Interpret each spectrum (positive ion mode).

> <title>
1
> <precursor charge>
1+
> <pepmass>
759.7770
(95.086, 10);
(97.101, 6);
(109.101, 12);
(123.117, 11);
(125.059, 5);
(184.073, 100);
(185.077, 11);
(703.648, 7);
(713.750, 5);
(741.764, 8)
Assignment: By mass alone: 123.117 C9H15+, 109.101 C8H13+, 97.101 C7H13+, 95.086 C7H11+. Retention 4146 s.

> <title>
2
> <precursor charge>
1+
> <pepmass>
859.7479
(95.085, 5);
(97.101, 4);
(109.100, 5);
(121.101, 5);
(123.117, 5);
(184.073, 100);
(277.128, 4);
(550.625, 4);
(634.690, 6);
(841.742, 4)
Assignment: By mass alone: 123.117 C9H15+, 95.085 C7H11+. Retention 4149 s.

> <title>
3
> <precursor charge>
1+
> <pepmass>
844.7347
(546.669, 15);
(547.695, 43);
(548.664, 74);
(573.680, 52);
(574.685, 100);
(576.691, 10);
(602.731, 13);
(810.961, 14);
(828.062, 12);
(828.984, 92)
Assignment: Best ion formula, uncertain: C53H98NO6+. Retention 4153 s.

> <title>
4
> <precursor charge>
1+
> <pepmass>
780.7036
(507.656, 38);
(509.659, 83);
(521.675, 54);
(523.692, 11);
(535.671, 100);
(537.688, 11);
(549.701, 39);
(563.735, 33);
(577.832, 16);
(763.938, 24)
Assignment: Ion formula C48H94NO6+; adduct and structure open. This scan alone may not settle the call. Retention 4161 s.

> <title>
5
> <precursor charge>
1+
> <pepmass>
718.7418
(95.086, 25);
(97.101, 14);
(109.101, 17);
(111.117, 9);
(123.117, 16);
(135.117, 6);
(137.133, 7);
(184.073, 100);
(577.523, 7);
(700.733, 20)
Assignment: Neutral losses: H2O to 700.733. By mass alone: 137.133 C10H17+, 135.117 C10H15+, 123.117 C9H15+, 111.117 C8H15+, 109.101 C8H13+, 97.101 C7H13+, 95.086 C7H11+. Retention 4161 s.

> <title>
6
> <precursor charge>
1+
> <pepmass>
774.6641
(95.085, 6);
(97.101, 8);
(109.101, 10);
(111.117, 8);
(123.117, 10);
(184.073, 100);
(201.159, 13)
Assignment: By mass alone: 123.117 C9H15+, 111.117 C8H15+, 109.101 C8H13+, 97.101 C7H13+, 95.085 C7H11+. Retention 4163 s.

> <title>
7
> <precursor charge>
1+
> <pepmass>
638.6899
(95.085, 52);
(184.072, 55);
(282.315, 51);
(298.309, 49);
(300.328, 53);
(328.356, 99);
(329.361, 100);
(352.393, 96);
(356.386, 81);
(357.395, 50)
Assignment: By mass alone: 95.085 C7H11+. Retention 4167 s.

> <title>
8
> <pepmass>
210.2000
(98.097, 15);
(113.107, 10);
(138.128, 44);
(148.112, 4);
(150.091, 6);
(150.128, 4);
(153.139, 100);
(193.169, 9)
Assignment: Unknown. Retention 4168 s.

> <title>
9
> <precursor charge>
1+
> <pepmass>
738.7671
(95.085, 14) <C7H11+>;
(97.065, 16) <C6H9O+>;
(97.101, 22) <C7H13+>;
(109.101, 28) <C8H13+>;
(111.118, 15) <C8H15+>;
(115.075, 100) <C6H11O2+>;
(184.073, 19);
(580.638, 22) <C39H82NO+>;
(607.655, 29);
(680.696, 13) <C44H90NO3+ (C4H10 lost)>
Assignment: Best ion formula, uncertain: C48H100NO3+. Retention 4169 s.

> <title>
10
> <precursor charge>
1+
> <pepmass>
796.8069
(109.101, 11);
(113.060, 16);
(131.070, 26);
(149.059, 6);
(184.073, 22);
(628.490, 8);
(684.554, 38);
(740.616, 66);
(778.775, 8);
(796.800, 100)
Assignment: By mass alone: 109.101 C8H13+. Retention 4171 s.

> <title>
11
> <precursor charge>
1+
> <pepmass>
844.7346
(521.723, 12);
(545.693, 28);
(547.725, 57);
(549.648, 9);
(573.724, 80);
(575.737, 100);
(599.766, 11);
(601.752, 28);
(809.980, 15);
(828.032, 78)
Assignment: Ion formula C53H98NO6+; adduct and structure open. This scan alone may not settle the call. Retention 4173 s.

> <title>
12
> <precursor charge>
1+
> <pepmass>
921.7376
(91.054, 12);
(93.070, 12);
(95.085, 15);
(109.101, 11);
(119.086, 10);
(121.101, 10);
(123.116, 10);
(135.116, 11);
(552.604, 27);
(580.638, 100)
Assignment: By mass alone: 121.101 C9H13+, 119.086 C9H11+, 109.101 C8H13+, 95.085 C7H11+, 93.070 C7H9+, 91.054 C7H7+. Retention 4174 s.

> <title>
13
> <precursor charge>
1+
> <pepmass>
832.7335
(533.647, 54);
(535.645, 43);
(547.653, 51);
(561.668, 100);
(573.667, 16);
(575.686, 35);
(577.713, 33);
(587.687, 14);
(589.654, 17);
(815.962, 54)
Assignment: Ion formula C52H98NO6+; adduct and structure open. This scan alone may not settle the call. Retention 4176 s.

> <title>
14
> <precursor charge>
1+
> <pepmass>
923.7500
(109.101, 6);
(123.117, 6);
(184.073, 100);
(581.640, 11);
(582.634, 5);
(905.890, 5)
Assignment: By mass alone: 123.117 C9H15+, 109.101 C8H13+. Retention 4180 s.

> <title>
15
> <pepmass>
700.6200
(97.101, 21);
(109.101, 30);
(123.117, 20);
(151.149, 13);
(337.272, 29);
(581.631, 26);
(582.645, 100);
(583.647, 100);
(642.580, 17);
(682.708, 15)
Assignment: By mass alone: 151.149 C11H19+, 123.117 C9H15+, 109.101 C8H13+, 97.101 C7H13+. Retention 4180 s.

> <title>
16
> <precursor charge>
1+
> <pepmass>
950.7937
(184.073, 11);
(296.331, 5) <C20H42N+>;
(324.362, 6) <C22H46N+>;
(370.403, 8) <C24H52NO+>;
(562.627, 5) <C39H80N+>;
(580.638, 100) <C39H82NO+>;
(581.642, 36)
Assignment: Best ion formula, uncertain: C57H108NO9+. This scan alone may not settle the call. Retention 4180 s.

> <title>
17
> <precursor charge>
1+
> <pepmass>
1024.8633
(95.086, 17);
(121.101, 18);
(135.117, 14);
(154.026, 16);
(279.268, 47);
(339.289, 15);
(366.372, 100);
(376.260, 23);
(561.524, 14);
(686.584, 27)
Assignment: By mass alone: 135.117 C10H15+, 121.101 C9H13+, 95.086 C7H11+. Retention 4181 s.

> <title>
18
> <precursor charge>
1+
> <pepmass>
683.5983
(115.021, 53) <C5H7OS+>;
(132.138, 20);
(135.080, 6) <C9H11O+>;
(143.016, 95) <C6H7O2S+>;
(161.027, 6) <C6H9O3S+>;
(173.096, 6) <C12H13O+>;
(201.127, 42) <C14H17O+>;
(202.130, 19);
(552.607, 100);
(580.638, 28)
Assignment: Best ion formula, uncertain: C42H83O4S+. This scan alone may not settle the call. Retention 4183 s.
Candidates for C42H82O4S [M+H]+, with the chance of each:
- octadecyl 3-(3-octadecoxy-3-oxopropyl)sulfanylpropanoate, CCCCCCCCCCCCCCCCCCOC(=O)CCSCCC(=O)OCCCCCCCCCCCCCCCCCC (34%)
- not listed (66%)

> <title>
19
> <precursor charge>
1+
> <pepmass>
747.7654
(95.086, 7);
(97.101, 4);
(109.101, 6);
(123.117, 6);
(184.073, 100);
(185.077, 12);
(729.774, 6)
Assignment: By mass alone: 123.117 C9H15+, 109.101 C8H13+, 95.086 C7H11+. Retention 4184 s.

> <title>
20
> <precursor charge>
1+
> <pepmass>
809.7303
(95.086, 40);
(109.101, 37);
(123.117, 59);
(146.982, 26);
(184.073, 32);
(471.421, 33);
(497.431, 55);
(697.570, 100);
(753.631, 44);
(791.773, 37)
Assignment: By mass alone: 123.117 C9H15+, 95.086 C7H11+. Retention 4187 s.

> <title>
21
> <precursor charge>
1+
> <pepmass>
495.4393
(95.086, 74) <C7H11+>;
(97.101, 20) <C7H13+>;
(109.101, 54) <C8H13+>;
(111.117, 12) <C8H15+>;
(123.117, 29) <C9H15+>;
(137.132, 12) <C10H17+>;
(183.174, 14) <C12H23O+>;
(211.205, 27) <C14H27O+>;
(239.237, 7) <C16H31O+>;
(495.440, 100) <precursor>
Assignment: Best ion formula, uncertain: C31H59O4+. Retention 4192 s.

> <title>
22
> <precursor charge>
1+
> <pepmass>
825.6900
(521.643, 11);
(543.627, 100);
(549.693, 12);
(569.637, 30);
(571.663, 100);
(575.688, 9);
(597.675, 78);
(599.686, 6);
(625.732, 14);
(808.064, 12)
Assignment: Best ion formula, uncertain: C51H94NaO6+. This scan alone may not settle the call. Retention 4193 s.

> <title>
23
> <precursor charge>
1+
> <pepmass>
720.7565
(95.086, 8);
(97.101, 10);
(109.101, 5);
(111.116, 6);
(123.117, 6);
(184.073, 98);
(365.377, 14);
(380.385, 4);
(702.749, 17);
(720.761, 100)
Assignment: Neutral losses: H2O to 702.749. By mass alone: 123.117 C9H15+, 111.116 C8H15+, 109.101 C8H13+, 97.101 C7H13+, 95.086 C7H11+. Retention 4193 s.

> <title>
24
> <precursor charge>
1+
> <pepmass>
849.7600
(547.470, 44);
(549.477, 51);
(567.440, 68) <C32H59N2O6+>;
(575.503, 100);
(576.507, 44);
(577.508, 99);
(578.506, 82);
(593.450, 81);
(595.468, 61) <C34H63N2O6+>;
(597.486, 97) <C34H65N2O6+>
Assignment: Best ion formula, uncertain: C52H101N2O6+. This ion alone may not settle the call. Retention 4195 s.

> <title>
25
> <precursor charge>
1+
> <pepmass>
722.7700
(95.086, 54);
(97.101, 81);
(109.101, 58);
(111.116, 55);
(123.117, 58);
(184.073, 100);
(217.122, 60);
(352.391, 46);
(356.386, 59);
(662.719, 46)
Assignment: By mass alone: 123.117 C9H15+, 111.116 C8H15+, 109.101 C8H13+, 97.101 C7H13+, 95.086 C7H11+. Retention 4195 s.

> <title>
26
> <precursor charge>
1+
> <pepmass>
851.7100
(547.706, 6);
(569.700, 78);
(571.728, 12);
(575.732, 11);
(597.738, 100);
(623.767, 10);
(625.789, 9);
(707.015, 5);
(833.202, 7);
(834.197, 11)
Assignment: Ion formula C53H96NaO6+; adduct and structure open. This scan alone may not settle the call. Retention 4199 s.

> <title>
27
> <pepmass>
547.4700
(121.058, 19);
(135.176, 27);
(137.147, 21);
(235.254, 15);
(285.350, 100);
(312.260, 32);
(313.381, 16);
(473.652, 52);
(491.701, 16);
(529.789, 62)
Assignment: Ion formula C35H63O4+; adduct and structure open. This scan alone may not settle the call. Retention 4203 s.

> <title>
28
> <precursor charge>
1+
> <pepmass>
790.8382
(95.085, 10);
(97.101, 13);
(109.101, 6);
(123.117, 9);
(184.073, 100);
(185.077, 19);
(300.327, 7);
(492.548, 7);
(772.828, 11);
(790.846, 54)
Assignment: Neutral losses: H2O to 772.828. By mass alone: 123.117 C9H15+, 109.101 C8H13+, 97.101 C7H13+, 95.085 C7H11+. Retention 4205 s.

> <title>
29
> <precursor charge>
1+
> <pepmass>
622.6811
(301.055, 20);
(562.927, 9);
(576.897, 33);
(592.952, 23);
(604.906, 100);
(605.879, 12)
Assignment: Reads as inorganic or metal-containing ion. This scan alone may not settle the call. Retention 4205 s.

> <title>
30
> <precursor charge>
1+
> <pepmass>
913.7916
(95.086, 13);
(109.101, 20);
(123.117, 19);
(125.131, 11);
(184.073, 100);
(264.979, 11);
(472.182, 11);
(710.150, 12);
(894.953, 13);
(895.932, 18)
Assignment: By mass alone: 125.131 C9H17+, 123.117 C9H15+, 109.101 C8H13+, 95.086 C7H11+. Retention 4207 s.

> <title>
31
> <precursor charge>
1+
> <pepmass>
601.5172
(93.070, 29) <C7H9+>;
(95.086, 100) <C7H11+>;
(97.101, 30) <C7H13+>;
(107.085, 24) <C8H11+>;
(109.101, 54) <C8H13+>;
(121.101, 38) <C9H13+>;
(123.117, 23) <C9H15+>;
(133.101, 12) <C10H13+>;
(135.117, 29) <C10H15+>;
(149.132, 15) <C11H17+>
Assignment: Likely formula C39H70O5 ([M+H-H2O]+, ion C39H69O4+). Retention 4208 s.

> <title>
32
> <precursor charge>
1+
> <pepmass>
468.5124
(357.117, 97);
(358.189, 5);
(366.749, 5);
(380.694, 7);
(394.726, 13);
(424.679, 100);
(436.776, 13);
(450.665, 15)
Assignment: Ion formula C31H66NO+; adduct and structure open. This scan alone may not settle the call. Retention 4210 s.

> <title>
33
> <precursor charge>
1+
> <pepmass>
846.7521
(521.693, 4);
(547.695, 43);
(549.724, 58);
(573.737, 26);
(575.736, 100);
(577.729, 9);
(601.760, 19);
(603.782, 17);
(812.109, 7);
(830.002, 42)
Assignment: Best ion formula, uncertain: C53H100NO6+. Retention 4213 s.

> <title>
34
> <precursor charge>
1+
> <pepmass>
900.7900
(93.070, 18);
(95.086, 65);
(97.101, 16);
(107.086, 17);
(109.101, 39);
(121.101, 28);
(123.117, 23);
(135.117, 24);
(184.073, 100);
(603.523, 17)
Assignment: By mass alone: 135.117 C10H15+, 123.117 C9H15+, 121.101 C9H13+, 109.101 C8H13+, 107.086 C8H11+, 97.101 C7H13+, 95.086 C7H11+, 93.070 C7H9+. Retention 4214 s.

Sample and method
Organism or sample type: Homo sapiens
Mass spectrometer: LTQ Orbitrap Velos
This injection: time: 36 h; method: lipidomics LC-MS/MS positive mode, HSS T3 column, LTQ Orbitrap Velos; treatment: mock infection; material: primary human airway epithelial cells
Data set: Primary human airway epithelial cells lipidome response to an icMERS coronavirus MHAE003
